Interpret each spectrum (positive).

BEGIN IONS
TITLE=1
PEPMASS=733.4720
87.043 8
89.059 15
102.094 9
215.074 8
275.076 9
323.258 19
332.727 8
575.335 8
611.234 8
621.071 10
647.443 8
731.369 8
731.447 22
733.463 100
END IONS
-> By mass alone: 89.059 C4H9O2+, 87.043 C4H7O2+. No formula scored well. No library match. RT = 5.4 min

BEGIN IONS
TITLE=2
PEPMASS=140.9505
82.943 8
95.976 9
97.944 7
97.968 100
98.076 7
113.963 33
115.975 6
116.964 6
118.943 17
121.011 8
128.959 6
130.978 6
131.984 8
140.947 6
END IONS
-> Reads as inorganic or metal-containing ion. Estimated probability 0.80. RT = 0.9 min

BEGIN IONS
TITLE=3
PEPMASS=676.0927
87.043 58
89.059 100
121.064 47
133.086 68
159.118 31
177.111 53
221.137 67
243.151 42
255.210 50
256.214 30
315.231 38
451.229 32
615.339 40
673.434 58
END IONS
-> By mass alone: 89.059 C4H9O2+, 87.043 C4H7O2+. No formula scored well. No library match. RT = 6.1 min

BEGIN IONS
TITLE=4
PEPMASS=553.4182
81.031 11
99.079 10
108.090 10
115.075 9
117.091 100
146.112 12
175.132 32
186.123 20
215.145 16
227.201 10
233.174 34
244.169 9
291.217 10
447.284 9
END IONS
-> No formula scored well. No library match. RT = 8.8 min

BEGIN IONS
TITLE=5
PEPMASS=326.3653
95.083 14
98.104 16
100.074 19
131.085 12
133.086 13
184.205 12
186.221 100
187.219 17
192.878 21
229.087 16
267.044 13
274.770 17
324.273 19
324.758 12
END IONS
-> No formula scored well. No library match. RT = 7.8 min

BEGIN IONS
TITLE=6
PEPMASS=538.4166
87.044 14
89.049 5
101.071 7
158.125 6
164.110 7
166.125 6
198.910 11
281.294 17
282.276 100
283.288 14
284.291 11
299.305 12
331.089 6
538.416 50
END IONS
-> By mass alone: 101.071 C4H9N2O+, 87.044 C4H7O2+. No formula scored well. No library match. RT = 9.3 min

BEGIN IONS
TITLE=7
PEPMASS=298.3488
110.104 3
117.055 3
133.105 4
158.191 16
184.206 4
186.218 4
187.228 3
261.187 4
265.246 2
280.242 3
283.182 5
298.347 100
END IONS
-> By mass alone: 158.191 C10H24N+. No formula scored well. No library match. RT = 7.2 min

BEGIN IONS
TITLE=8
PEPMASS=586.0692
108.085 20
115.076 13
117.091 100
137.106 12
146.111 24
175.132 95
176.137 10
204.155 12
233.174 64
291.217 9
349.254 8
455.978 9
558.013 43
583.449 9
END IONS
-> By mass alone: 137.106 C8H13N2+, 115.076 C6H11O2+. No formula scored well. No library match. RT = 9.1 min

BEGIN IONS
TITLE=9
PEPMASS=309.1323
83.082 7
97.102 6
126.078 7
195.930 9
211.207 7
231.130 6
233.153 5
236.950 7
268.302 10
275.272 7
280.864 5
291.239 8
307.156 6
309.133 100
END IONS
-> Best ion formula, uncertain: C16H21O6+. The call may need more than this one scan. RT = 10.0 min

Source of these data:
Organism or sample type: Homo sapiens
Mass spectrometer: maXis
Study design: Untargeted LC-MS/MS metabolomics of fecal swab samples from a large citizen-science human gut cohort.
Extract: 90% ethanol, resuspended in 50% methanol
Material: feces
Title: AmericanGut3K dataset
